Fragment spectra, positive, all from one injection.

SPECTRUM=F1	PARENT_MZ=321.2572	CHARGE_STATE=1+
81.070;5 C6H9+
95.086;5 C7H11+
105.070;6 C8H9+
145.101;6 C11H13+
159.117;11 C12H15+
173.133;6 C13H17+
211.148;9 C16H19+
225.164;5 C17H21+
265.195;10 C20H25+
321.258;100 precursor
//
Best ion formula, uncertain: C24H33+. A better scan would help confirm this. Retention 5.1 min.
Chance of each structure for C24H36O2 [M+H-2H2O]+: CC12CCC(O)CC1=CC(O)C1C2CCC2(C)C(C3=CCCC3)CCC12 (0.26) | CC#CC(C)(O)C1CCC2C3CC=C4CC(O)CCC4(C)C3CCC21C (0.05) | CC12CCC(C3=CCCC3)CC1=CC(O)C1C2CCC2(C)C(O)CCC12 (0.05) | C=CCC1(O)CC2C3CC=C4CC(O)CCC4(C)C3CCC2(C)C1=CC (0.03) | none of these (0.61)

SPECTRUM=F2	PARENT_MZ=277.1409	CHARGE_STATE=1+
67.055;4 C5H7+
69.070;3 C5H9+
79.054;4 C6H7+
81.070;4 C6H9+
93.070;10 C7H9+
95.086;3 C7H11+
107.086;9 C8H11+
121.101;9 C9H13+
135.117;7 C10H15+
277.141;100 precursor
//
Ion C14H22NaO4+, likely [M+Na]+ of C14H22O4; structure open. Retention 4.8 min.

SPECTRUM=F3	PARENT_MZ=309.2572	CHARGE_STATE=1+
107.086;9 C8H11+
121.101;8 C9H13+
145.102;21 C11H13+
147.117;9 C11H15+
149.133;7 C11H17+
161.132;9 C12H17+
199.148;14 C15H19+
201.164;8 C15H21+
213.164;10 C16H21+
309.257;100 precursor
//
Best ion formula, uncertain: C23H33+. A better scan would help confirm this. Retention 5.2 min.

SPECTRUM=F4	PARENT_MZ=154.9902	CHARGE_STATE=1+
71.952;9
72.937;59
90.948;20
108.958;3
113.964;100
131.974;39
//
Likely inorganic or metal-containing ion. Retention 5.0 min.

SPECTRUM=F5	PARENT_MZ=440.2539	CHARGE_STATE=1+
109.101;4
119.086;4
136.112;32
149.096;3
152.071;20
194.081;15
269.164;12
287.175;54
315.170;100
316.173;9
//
Candidate ion formulas, none certain: C25H34N3O4+ (score 0.85, explains 89%); C21H40NNaO5P+ (score 0.10, explains 89%). The first would be C25H33N3O4 as [M+H]+. Assuming C25H34N3O4+: fragment formulas: 315.170 C18H23N2O3+, 287.175 C17H23N2O2+, 269.164 C17H21N2O+, 194.081 C10H12NO3+, 152.071 C8H10NO2+, 136.112 C9H14N+, 109.101 C8H13+. Retention 5.1 min.

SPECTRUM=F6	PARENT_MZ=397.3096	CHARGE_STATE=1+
95.086;20 C7H11+
109.101;17 C8H13+
145.101;21 C11H13+
159.117;23 C12H15+
161.133;18 C12H17+
213.164;19 C16H21+
255.211;17 C19H27+
309.258;24 C23H33+
355.261;28
397.310;100 precursor
//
Ion formula C27H41O2+; adduct and structure open. Retention 5.4 min.

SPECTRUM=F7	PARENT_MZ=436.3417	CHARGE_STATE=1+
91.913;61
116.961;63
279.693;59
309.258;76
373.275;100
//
Ion C26H46NO4+, likely [M+NH4]+ of C26H42O4; structure open. Retention 5.4 min.

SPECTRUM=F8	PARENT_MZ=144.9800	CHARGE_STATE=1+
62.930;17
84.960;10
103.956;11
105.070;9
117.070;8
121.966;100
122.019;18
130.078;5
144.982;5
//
Likely inorganic or metal-containing ion. Retention 5.4 min.

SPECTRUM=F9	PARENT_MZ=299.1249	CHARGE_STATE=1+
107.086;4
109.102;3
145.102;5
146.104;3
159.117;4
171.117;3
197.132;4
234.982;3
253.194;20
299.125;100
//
Ion formula C16H20NaO4+; adduct and structure open. Another ion of the same compound would help confirm this. Retention 5.1 min.

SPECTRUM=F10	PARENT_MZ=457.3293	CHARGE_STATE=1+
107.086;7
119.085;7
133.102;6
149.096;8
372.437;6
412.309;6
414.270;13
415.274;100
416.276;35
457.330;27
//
By mass alone: 149.096 C10H13O+, 133.102 C10H13+, 119.085 C9H11+, 107.086 C8H11+. Retention 5.4 min.

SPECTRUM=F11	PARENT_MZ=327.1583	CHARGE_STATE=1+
95.086;38 C7H11+
105.070;23 C8H9+
147.117;49 C11H15+
159.081;41 C11H11O+
161.132;43 C12H17+
201.164;61
215.180;89
299.164;80 C19H23O3+
309.257;100
327.161;27 precursor
//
Ion formula C20H23O4+; adduct and structure open. A better scan would help confirm this. Retention 5.4 min.
Chance of each structure for C20H22O4 [M+H]+: triptonolide, CC(C)c1ccc2c(c1O)C(=O)CC1C3=C(CCC21C)C(=O)OC3 (0.19) | CC(C)C1=CC2=CC3OC(=O)C4(C)CCC=C(C2=C(O)C1=O)C34C (0.09) | CC(C)c1cc2c(cc1O)C1(C)CCCC3(C)C(=O)OC(=C31)C2=O (0.07) | Triptoquinonide, CC(C)C1=CC(=O)C2=C(CCC3C4=C(CCC23C)C(=O)OC4)C1=O (0.04) | none of these (0.61)

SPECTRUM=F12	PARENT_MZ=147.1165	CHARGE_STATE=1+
64.928;16
79.055;3
91.054;23 C7H7+
93.070;5 C7H9+
105.070;61 C8H9+
105.954;7
119.086;51 C9H11+
123.964;85
124.015;17
147.117;100 precursor
//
Best ion formula, uncertain: C11H15+. Retention 5.1 min.

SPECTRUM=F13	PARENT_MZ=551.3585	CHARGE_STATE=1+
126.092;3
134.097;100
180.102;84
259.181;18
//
Candidate ion formulas, none certain: C32H47N4O4+ (score 0.14, explains 85%). By mass alone: 134.097 C9H12N+. Retention 4.8 min.

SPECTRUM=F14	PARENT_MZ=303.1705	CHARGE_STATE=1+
95.086;8 C7H11+
124.076;5 C7H10NO+
157.966;4
158.174;4
180.102;36 C10H14NO2+
303.169;100 precursor
//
Ion C17H23N2O3+, likely [M+H]+ of C17H22N2O3; structure open. Retention 4.8 min.
Chance of each structure for C17H22N2O3 [M+H]+: CCCn1c(C)cc(=O)c(O)c1CNc1ccc(OC)cc1 (0.24) | none of these (0.76)

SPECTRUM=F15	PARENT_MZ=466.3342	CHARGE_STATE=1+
75.027;100 C3H7S+
81.070;8 C6H9+
92.053;29 C3H10NS+
135.117;3
161.133;4
175.148;6 C13H19+
321.258;3
339.268;6 C24H35O+
430.313;20 C27H44NOS+
448.325;6 C27H46NO2S+
//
Tentatively CSCCNC(=O)CCC(C)C1CCC2C3CCC4CC(O)CCC4(C)C3CC(O)C12C or a related isomer (C27H47NO3S, [M+H]+). Likely class: Steroids and steroid derivatives. Retention 5.3 min.
Chance of each structure for C27H47NO3S [M+H]+: CSCCNC(=O)CCC(C)C1CCC2C3CCC4CC(O)CCC4(C)C3CC(O)C12C (0.25) | CSCCNC(=O)CCC(C)C1CCC2C3C(O)CC4CC(O)CCC4(C)C3CCC12C (0.19) | none of these (0.56)

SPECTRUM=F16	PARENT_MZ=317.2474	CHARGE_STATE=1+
81.070;12 C6H9+
93.070;12 C7H9+
107.086;21 C8H11+
121.101;11 C9H13+
149.133;22 C11H17+
161.133;11 C12H17+
253.195;20 C19H25+
299.199;22
299.237;20 C21H31O+
317.248;100 precursor
//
Ion formula C21H33O2+; adduct and structure open. Retention 4.9 min.
Chance of each structure for C21H32O2 [M+H]+: 5beta-pregnan-3,20-dione, CC(=O)C1CCC2C3CCC4CC(=O)CCC4(C)C3CCC12C (0.30) | pregn-20-yne-3,17-diol, (3alpha,5beta,17alpha)-, C#CC1(O)CCC2C3CCC4CC(O)CCC4(C)C3CCC21C (0.08) | prop-2-enyl (6Z,9Z,12Z,15Z)-octadeca-6,9,12,15-tetraenoate, C=CCOC(=O)CCCCC=CCC=CCC=CCC=CCC (0.07) | none of these (0.55)

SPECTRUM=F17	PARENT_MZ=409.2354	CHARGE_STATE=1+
95.086;11 C7H11+
108.877;6
145.101;9 C11H13+
159.117;11 C12H15+
298.879;6
392.166;6
409.233;100 precursor
//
[M+Na]+ of C24H34O4; best candidate, uncertain: Algestone acetonide, CC(=O)C12OC(C)(C)OC1CC1C3CCC4=CC(=O)CCC4(C)C3CCC12C. Retention 4.8 min.
Chance of each structure for C24H34O4 [M+Na]+: Algestone acetonide, CC(=O)C12OC(C)(C)OC1CC1C3CCC4=CC(=O)CCC4(C)C3CCC12C (0.56) | CC(=O)C12OC1CC1C3CC=C4C5OC(C)(C)OC5CCC4(C)C3CCC12C (0.08) | CC(=O)C1CCC2(C)C3CC=C4C(CC(O)C(=O)C4(C)C)C3(C)C(=O)CC12C (0.03) | none of these (0.33)

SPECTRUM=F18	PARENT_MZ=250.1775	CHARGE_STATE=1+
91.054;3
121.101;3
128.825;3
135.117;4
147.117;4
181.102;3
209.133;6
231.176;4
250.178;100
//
Ion formula C13H25NNaO2+; adduct and structure open. Another ion of the same compound would help confirm this. Retention 4.7 min.

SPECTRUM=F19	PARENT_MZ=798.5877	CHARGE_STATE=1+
145.101;12 C11H13+
309.258;61 C23H33+
337.252;17 C24H33O+
355.263;63 C24H35O2+
373.230;6
373.274;85 C24H37O3+
374.276;5
391.284;100 C24H39O4+
392.288;11
554.182;4
//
Likely 12-Ketolithocholic acid, CC(CCC(=O)O)C1CCC2C3CCC4CC(O)CCC4(C)C3CC(=O)C12C or a close isomer (C24H38O4, [2M+NH4]+). Another ion of the same compound would help confirm this. Retention 5.4 min.

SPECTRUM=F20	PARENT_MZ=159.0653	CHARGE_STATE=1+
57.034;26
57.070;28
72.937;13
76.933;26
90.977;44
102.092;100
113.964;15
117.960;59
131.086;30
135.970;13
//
Best ion formula, uncertain: C7H11O4+. The call may need more than this one scan. Retention 4.8 min.

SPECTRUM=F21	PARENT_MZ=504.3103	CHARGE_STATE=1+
63.037;4
86.097;23 C5H12N+
93.071;5 C7H9+
132.103;21 C6H14NO2+
352.181;6
354.931;6
440.316;25
504.311;100 precursor
//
Ion C27H47NNaO4S+, likely [M+Na]+ of C27H47NO4S; structure open. Another ion of the same compound would help confirm this. Retention 4.9 min.

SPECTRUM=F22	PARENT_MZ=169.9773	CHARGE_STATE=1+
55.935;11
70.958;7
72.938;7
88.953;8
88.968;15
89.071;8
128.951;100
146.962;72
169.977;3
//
Likely inorganic or metal-containing ion. Retention 4.7 min.

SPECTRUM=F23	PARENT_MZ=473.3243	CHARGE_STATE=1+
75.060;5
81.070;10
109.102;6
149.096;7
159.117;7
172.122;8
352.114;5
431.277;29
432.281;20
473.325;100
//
Best ion formula, uncertain: C29H45O5+. A better scan would help confirm this. Retention 4.8 min.

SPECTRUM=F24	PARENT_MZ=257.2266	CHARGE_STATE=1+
95.086;16 C7H11+
107.086;7 C8H11+
109.102;7 C8H13+
121.101;6 C9H13+
135.117;8 C10H15+
140.068;52
147.117;30 C11H15+
161.132;17 C12H17+
175.148;16 C13H19+
257.226;100 precursor
//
Ion formula C19H29+; adduct and structure open. Retention 5.1 min.
Chance of each structure: Androstane-3,17-diol, CC12CCC3C(CCC4CC(O)CCC43C)C1CCC2O as [M+H-2H2O]+ (0.30) | Androstenol, CC12C=CCC1C1CCC3CC(O)CCC3(C)C1CC2 as [M+H-H2O]+ (0.11) | CC12CCCC=C1CCC1C2CCC2(C)C(O)CCC12 as [M+H-H2O]+ (0.09) | CC12CCCCC1=CCC1C2=CCC2(C)CCCC12 as [M+H]+ (0.04) | none of these (0.46)

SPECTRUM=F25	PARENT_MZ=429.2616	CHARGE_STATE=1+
72.081;39
91.054;26 C7H7+
121.102;6 C9H13+
145.101;7 C11H13+
149.133;8 C11H17+
159.117;9 C12H15+
171.117;6 C13H15+
336.254;7
393.278;7
429.261;100 precursor
//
Ion C24H38NaO5+, likely [M+Na]+ of C24H38O5; structure open. A better scan would help confirm this. Retention 4.8 min.
Chance of each structure for C24H38O5 [M+Na]+: 3-alpha-7-beta-12-keto, CC(CCC(=O)O)C1CCC2C3C(O)CC4CC(O)CCC4(C)C3CC(=O)C12C (0.12) | none of these (0.88)

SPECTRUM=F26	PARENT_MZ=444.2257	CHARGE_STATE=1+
130.066;19 C9H8N+
148.073;32 C7H11NNaO+
157.102;3
190.084;5 C9H13NNaO2+
202.084;100 C10H13NNaO2+
315.167;45 C16H24N2NaO3+
327.169;16 C17H24N2NaO3+
444.227;95 precursor
//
Best ion formula, uncertain: C25H31N3NaO3+. Likely class: Indoles and derivatives. Retention 4.9 min.

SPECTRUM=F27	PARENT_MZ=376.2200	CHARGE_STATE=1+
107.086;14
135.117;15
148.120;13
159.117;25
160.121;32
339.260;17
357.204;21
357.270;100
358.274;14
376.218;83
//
By mass alone: 159.117 C12H15+, 135.117 C10H15+, 107.086 C8H11+. Retention 4.7 min.

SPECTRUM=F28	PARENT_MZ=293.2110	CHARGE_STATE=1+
81.070;23 C6H9+
95.049;40 C6H7O+
95.086;25 C7H11+
105.070;26 C8H9+
108.081;31
151.112;62 C10H15O+
163.112;28 C11H15O+
168.103;67
275.201;30 C18H27O2+
293.211;100 precursor
//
Ion formula C18H29O3+; adduct and structure open. Retention 4.7 min.

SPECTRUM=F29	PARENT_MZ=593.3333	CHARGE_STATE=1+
136.112;16 C9H14N+
140.069;9
168.066;8 C8H10NO3+
180.102;100 C10H14NO2+
181.106;5
259.182;11
299.176;19 C18H23N2O2+
301.155;5 C17H21N2O3+
303.170;11 C17H23N2O3+
347.162;25 C18H23N2O5+
//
[M+H]+ of C33H44N4O6; best candidate, uncertain: Urobilinogen, CCC1=C(C)C(Cc2[nH]c(Cc3[nH]c(CC4NC(=O)C(C)=C4CC)c(C)c3CCC(=O)O)c(CCC(=O)O)c2C)NC1=O. Likely class: Tetrapyrroles and derivatives. Retention 5.0 min.
Chance of each structure for C33H44N4O6 [M+H]+: Urobilinogen, CCC1=C(C)C(Cc2[nH]c(Cc3[nH]c(CC4NC(=O)C(C)=C4CC)c(C)c3CCC(=O)O)c(CCC(=O)O)c2C)NC1=O (0.61) | CCC1=C(C)C(Cc2[nH]c(Cc3[nH]c(CC4NC(=O)C(CC)=C4C)c(C)c3CCC(=O)O)c(CCC(=O)O)c2C)NC1=O (0.08) | none of these (0.31)

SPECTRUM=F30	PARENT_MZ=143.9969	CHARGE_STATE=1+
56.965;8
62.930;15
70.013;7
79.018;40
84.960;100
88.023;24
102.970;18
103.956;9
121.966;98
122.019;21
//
Likely inorganic or metal-containing ion. A better scan would help confirm this. Retention 4.8 min.

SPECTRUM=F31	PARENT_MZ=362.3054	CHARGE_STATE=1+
58.066;18 C3H8N+
91.054;51 C7H7+
270.243;25 C16H32NO2+
271.246;2
362.306;100 precursor
//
Likely C[N+](C)(CCCCCCCCCCCCCC(=O)O)Cc1ccccc1 or a close isomer (C23H40NO2, [M]+). Likely class: Benzene and substituted derivatives. Retention 5.0 min.
Chance of each structure for C23H40NO2 [M]+: C[N+](C)(CCCCCCCCCCCCCC(=O)O)Cc1ccccc1 (0.77) | none of these (0.23)

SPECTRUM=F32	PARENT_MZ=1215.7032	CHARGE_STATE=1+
148.073;16 C7H11NNaO+
202.084;79
203.087;3
315.168;100
316.170;7
327.168;23
619.347;12
//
Best ion formula, uncertain: C66H96N8NaO12+. Likely class: Tetrapyrroles and derivatives. Retention 5.2 min.
Chance of each structure for C33H48N4O6 [2M+Na]+: Stercobilinogen, CCC1C(=O)NC(Cc2[nH]c(Cc3[nH]c(CC4NC(=O)C(C)C4CC)c(C)c3CCC(=O)O)c(CCC(=O)O)c2C)C1C (0.30) | none of these (0.70)

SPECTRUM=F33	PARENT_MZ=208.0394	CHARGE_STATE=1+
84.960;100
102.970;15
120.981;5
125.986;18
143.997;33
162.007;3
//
Likely calcium adduct ion: CaC7H10N3O2+. Retention 4.8 min.

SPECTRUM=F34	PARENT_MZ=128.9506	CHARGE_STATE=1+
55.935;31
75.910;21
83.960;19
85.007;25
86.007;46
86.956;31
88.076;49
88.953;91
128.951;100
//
Likely inorganic or metal-containing ion. A better scan would help confirm this. Retention 5.0 min.

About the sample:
Organism or sample type: Rattus norvegicus
MS platform: Q Exactive
Preparation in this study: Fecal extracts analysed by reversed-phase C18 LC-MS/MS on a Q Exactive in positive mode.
Material: feces
Treatment: control diet
Setting: normal light-dark cycle
Study: ONR Primary - Rat - fecal
Accession: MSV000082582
